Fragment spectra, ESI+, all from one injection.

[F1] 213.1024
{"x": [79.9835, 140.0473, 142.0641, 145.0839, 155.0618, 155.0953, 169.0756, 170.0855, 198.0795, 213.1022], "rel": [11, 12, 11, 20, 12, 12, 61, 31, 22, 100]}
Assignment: The ion is C13H13N2O+. This scan alone may not settle the call. It comes off at 1107 s.

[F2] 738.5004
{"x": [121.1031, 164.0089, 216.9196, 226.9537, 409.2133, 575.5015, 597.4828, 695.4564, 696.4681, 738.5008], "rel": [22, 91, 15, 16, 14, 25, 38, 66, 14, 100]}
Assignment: Losses from the precursor: C2H8NO4P to 597.4828. It comes off at 1107 s.

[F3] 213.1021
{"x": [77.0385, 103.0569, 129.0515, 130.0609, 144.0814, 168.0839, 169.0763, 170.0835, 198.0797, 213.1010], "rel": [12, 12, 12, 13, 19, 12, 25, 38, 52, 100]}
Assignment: [M+H]+ of C13H12N2O, probably Harmine, COc1ccc2c(c1)[nH]c1c(C)nccc12. (p = 0.83). It comes off at 1107 s.
Peak assignments: m/z 77.0385 C6H5+ phenyl; m/z 144.0814 C10H10N+ (loss of C3H3NO); m/z 169.0763 C11H9N2+ (loss of C2H4O); m/z 170.0835 C11H10N2+•; m/z 198.0797 C12H10N2O+•; m/z 213.1010 C13H13N2O+ (precursor)
Possible structures for C13H12N2O [M+H]+ (probability): Harmine, COc1ccc2c(c1)[nH]c1c(C)nccc12, p=83%; none of these, p=17%

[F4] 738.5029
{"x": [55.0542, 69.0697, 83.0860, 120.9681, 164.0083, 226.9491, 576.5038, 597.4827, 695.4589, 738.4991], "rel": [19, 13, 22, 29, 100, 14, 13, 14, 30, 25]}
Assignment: Best ion formula, uncertain: C39H74NNaO8P+. Another ion of the same compound would help confirm this. (p = 0.61). It comes off at 1108 s.
Peak assignments: m/z 55.0542 C4H7+; m/z 69.0697 C5H9+; m/z 83.0860 C6H11+; m/z 120.9681 C2H2O4P+; m/z 164.0083 C2H8NNaO4P+; m/z 738.4991 C39H74NNaO8P+ (precursor)

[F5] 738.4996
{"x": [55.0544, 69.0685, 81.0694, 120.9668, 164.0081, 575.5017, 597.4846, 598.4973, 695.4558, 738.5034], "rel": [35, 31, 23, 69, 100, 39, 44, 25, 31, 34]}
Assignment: Fragments with one fitting formula: 81.0694 C6H9+, 55.0544 C4H7+. It comes off at 1109 s.

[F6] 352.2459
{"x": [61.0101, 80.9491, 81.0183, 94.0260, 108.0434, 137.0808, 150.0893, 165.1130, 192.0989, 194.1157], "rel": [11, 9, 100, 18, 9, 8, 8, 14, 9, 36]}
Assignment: Ion C18H35NNaO4+, likely [M+Na]+ of C18H35NO4; structure open. (p = 0.73). It comes off at 1109 s.
Peak assignments: m/z 81.0183 CH5O4+; m/z 94.0260 C3H5NNaO+; m/z 137.0808 C5H13O4+; m/z 150.0893 C7H13NNaO+; m/z 165.1130 C7H17O4+; m/z 192.0989 C9H15NNaO2+; m/z 194.1157 C9H17NNaO2+
Possible structures for C18H35NO4 [M+Na]+ (probability): CCCCCCCCC1OOC(CCCCCCCC(N)=O)O1 (in silico), p=19%; none of these, p=81%

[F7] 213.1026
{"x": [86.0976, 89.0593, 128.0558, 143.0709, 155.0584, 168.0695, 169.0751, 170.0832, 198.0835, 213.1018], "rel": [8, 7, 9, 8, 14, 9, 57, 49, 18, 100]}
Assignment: The ion is C13H13N2O+. This scan alone may not settle the call. It comes off at 1109 s.

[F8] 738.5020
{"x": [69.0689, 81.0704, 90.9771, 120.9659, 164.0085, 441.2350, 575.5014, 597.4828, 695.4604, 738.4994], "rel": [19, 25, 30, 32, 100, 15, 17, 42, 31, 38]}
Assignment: Tentatively the lipid PE 34:2 (C39H74NO8P, [M+Na]+). Another ion of the same compound would help confirm this. (p = 0.53). It comes off at 1109 s.
Peak assignments: m/z 81.0704 C6H9+; m/z 164.0085 C2H8NNaO4P+; m/z 575.5014 C35H68NaO4+; m/z 695.4604 C37H69NaO8P+ (loss of C2H5N); m/z 738.4994 C39H74NNaO8P+ (precursor)

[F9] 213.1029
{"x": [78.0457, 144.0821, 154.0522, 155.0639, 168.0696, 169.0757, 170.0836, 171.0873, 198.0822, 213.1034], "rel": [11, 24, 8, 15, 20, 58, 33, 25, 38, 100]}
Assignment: Best ion formula, uncertain: C13H13N2O+. This scan alone may not settle the call. It comes off at 1110 s.

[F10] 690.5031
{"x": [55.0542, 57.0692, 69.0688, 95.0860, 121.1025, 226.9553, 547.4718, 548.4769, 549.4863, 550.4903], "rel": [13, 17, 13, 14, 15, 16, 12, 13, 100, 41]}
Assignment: Losses from the precursor: C2H8NO4P to 549.4863. Fragments with one fitting formula: 95.0860 C7H11+, 55.0542 C4H7+. It comes off at 1112 s.

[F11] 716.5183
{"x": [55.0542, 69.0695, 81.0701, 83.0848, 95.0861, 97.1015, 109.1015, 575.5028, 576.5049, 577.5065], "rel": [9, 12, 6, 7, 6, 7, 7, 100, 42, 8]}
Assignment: Fragments with one fitting formula: 109.1015 C8H13+, 97.1015 C7H13+, 95.0861 C7H11+, 81.0701 C6H9+, 69.0695 C5H9+, 55.0542 C4H7+. It comes off at 1112 s.

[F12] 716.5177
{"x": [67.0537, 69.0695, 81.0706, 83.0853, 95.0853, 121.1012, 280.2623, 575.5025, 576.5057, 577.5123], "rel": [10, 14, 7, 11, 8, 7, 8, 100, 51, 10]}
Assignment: Fragments with one fitting formula: 121.1012 C9H13+, 95.0853 C7H11+, 83.0853 C6H11+, 81.0706 C6H9+, 69.0695 C5H9+, 67.0537 C5H7+. It comes off at 1112 s.

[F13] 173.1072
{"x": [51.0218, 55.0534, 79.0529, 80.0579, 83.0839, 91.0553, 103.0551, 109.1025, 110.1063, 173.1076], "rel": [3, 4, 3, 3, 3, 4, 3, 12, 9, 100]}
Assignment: The ion is C11H13N2+. This scan alone may not settle the call. It comes off at 1114 s.

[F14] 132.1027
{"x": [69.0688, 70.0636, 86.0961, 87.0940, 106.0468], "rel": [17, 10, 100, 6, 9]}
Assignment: Losses from the precursor: CH2O2 to 86.0961. Fragments with one fitting formula: 86.0961 C5H12N+. Commonly read as 86.0961 (leucine or isoleucine immonium), though other structures fit. It comes off at 1114 s.

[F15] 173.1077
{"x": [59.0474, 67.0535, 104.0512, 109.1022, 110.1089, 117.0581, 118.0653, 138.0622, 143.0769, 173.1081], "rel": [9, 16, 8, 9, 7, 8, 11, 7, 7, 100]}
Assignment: Best ion formula, uncertain: C11H13N2+. It comes off at 1115 s.

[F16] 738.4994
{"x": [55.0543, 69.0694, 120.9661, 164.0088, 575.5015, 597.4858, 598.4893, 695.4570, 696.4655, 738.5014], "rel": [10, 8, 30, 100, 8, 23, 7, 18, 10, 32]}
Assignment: Fragments with one fitting formula: 69.0694 C5H9+, 55.0543 C4H7+. It comes off at 1116 s.

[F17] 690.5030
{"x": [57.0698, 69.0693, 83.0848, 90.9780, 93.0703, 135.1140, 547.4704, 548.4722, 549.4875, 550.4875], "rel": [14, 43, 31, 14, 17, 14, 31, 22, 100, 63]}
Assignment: Fragments with one fitting formula: 93.0703 C7H9+, 69.0693 C5H9+, 57.0698 C4H9+. It comes off at 1116 s.

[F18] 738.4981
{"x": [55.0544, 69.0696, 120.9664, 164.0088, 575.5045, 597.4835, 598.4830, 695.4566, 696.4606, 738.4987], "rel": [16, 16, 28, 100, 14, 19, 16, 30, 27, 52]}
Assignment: Fragments with one fitting formula: 69.0696 C5H9+, 55.0544 C4H7+. It comes off at 1116 s.

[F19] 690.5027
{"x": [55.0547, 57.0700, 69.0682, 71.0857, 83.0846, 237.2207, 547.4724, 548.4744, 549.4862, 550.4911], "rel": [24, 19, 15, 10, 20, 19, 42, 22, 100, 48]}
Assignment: Fragments with one fitting formula: 71.0857 C5H11+, 57.0700 C4H9+, 55.0547 C4H7+. It comes off at 1117 s.

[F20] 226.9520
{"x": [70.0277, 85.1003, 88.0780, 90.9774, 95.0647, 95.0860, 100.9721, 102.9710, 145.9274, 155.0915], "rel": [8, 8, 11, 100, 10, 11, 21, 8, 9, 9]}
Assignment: Probably not a sample metabolite as such: salt cluster ion, C3HO4F3Na3+. This scan alone may not settle the call. (p = 0.95). It comes off at 1117 s.

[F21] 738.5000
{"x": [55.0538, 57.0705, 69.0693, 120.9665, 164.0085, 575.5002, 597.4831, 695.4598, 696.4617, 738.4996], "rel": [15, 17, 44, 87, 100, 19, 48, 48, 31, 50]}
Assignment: Losses from the precursor: C2H8NO4P to 597.4831. Fragments with one fitting formula: 69.0693 C5H9+, 57.0705 C4H9+, 55.0538 C4H7+. It comes off at 1117 s.

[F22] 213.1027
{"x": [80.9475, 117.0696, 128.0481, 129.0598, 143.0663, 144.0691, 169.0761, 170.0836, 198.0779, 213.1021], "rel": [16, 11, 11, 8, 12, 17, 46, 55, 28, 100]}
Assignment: Ion C13H13N2O+, likely [M+H]+ of C13H12N2O; structure open. This scan alone may not settle the call. (p = 0.87). It comes off at 1118 s.
Peak assignments: m/z 117.0696 C9H9+ (loss of C4H4N2O); m/z 144.0691 C9H8N2+•; m/z 169.0761 C11H9N2+ (loss of C2H4O); m/z 170.0836 C11H10N2+•; m/z 213.1021 C13H13N2O+ (precursor)
Possible structures for C13H12N2O [M+H]+ (probability): Harmine, COc1ccc2c(c1)[nH]c1c(C)nccc12, p=35%; 6-Methoxyharman, COc1ccc2[nH]c3c(C)nccc3c2c1, p=17%; 7-methoxy-1-methyl-2H-pyrido[3,4-b]indole, COc1ccc2c3cc[nH]c(C)c-3nc2c1, p=6%; 7-methoxy-1-methyl-5H-pyrido[4,3-b]indole, COc1ccc2c(c1)[nH]c1ccnc(C)c12, p=3%; none of these, p=39%

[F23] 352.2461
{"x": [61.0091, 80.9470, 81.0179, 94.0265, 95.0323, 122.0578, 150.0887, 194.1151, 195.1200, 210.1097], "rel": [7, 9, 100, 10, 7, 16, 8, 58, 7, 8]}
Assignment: Ion C18H35NNaO4+, likely [M+Na]+ of C18H35NO4; structure open. (p = 0.73). It comes off at 1121 s.
Peak assignments: m/z 81.0179 CH5O4+; m/z 94.0265 C3H5NNaO+; m/z 122.0578 C5H9NNaO+; m/z 150.0887 C7H13NNaO+; m/z 194.1151 C9H17NNaO2+; m/z 210.1097 C9H17NNaO3+
Possible structures for C18H35NO4 [M+Na]+ (probability): CCCCCCCCC1OOC(CCCCCCCC(N)=O)O1 (in silico), p=19%; none of these, p=81%

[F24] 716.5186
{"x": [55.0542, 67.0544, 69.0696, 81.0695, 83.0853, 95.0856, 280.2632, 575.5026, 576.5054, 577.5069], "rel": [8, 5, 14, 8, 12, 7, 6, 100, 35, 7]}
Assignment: Fragments with one fitting formula: 95.0856 C7H11+, 83.0853 C6H11+, 81.0695 C6H9+, 69.0696 C5H9+, 55.0542 C4H7+. It comes off at 1123 s.

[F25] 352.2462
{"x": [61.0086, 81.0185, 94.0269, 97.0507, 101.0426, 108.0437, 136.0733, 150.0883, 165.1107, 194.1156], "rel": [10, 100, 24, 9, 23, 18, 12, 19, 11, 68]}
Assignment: Best ion formula, uncertain: C18H35NNaO4+. This scan alone may not settle the call. (p = 0.73). It comes off at 1123 s.
Peak assignments: m/z 81.0185 CH5O4+; m/z 94.0269 C3H5NNaO+; m/z 108.0437 C6H6NO+; m/z 136.0733 C6H11NNaO+; m/z 150.0883 C7H13NNaO+; m/z 194.1156 C9H17NNaO2+
Possible structures for C18H35NO4 [M+Na]+ (probability): CCCCCCCCC1OOC(CCCCCCCC(N)=O)O1 (in silico), p=11%; none of these, p=89%

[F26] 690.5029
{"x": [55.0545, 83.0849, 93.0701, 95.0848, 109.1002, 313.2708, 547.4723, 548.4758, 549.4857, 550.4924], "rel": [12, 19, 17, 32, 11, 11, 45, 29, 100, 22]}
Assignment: Losses from the precursor: C2H8NO4P to 549.4857. Fragments with one fitting formula: 93.0701 C7H9+, 55.0545 C4H7+. It comes off at 1123 s.

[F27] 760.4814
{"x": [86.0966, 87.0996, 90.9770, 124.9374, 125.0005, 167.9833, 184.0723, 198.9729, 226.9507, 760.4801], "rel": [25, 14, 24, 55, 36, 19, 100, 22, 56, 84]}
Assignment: Fragments with one fitting formula: 86.0966 C5H12N+. It comes off at 1123 s.

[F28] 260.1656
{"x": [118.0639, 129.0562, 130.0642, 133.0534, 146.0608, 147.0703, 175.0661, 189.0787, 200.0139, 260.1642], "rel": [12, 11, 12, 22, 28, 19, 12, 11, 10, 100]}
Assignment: The ion is C16H22NO2+. This scan alone may not settle the call. It comes off at 1124 s.

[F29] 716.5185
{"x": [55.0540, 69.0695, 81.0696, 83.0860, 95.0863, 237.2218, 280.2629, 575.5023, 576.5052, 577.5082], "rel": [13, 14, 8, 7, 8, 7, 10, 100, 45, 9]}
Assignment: Fragments with one fitting formula: 95.0863 C7H11+, 83.0860 C6H11+, 81.0696 C6H9+, 69.0695 C5H9+, 55.0540 C4H7+. It comes off at 1124 s.

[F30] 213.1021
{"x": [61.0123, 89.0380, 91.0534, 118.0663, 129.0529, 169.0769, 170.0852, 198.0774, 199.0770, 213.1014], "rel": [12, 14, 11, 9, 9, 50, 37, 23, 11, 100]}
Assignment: Ion C13H13N2O+, likely [M+H]+ of C13H12N2O; structure open. It comes off at 1125 s.

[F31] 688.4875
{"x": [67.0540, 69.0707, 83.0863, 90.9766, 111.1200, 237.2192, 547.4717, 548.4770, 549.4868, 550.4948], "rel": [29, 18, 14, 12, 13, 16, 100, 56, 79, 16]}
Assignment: Fragments with one fitting formula: 67.0540 C5H7+. It comes off at 1126 s.

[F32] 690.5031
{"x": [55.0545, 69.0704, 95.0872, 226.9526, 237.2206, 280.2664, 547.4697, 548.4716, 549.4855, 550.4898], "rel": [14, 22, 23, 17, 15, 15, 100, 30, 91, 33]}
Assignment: Losses from the precursor: C2H8NO4P to 549.4855. Fragments with one fitting formula: 69.0704 C5H9+, 55.0545 C4H7+. It comes off at 1126 s.

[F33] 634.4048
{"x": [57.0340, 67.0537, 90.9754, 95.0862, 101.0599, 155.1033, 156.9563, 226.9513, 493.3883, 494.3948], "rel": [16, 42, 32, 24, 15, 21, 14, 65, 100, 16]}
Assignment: Best ion formula, uncertain: C32H61NO9P+. It comes off at 1126 s.
Peak assignments: m/z 57.0340 C3H5O+; m/z 67.0537 C5H7+; m/z 95.0862 C7H11+; m/z 101.0599 C5H9O2+; m/z 156.9563 C4NO4P+•; m/z 493.3883 C30H53O5+

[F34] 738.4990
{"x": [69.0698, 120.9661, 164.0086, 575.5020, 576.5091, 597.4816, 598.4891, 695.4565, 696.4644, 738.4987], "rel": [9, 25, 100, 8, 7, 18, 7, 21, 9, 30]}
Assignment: Losses from the precursor: C2H8NO4P to 597.4816. Fragments with one fitting formula: 69.0698 C5H9+. It comes off at 1128 s.

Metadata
Organism or sample type: Pseudomonas aeruginosa
Acquired on: timsTOF Pro
Medium: LB medium
Material: bacterial cell pellet
Strain: isolate CH2682
Extract: methanol
Method: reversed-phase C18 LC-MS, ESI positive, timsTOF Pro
Time: grown to OD600 about 2
Study: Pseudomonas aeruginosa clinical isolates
Tags: Pseudomonas aeruginosa
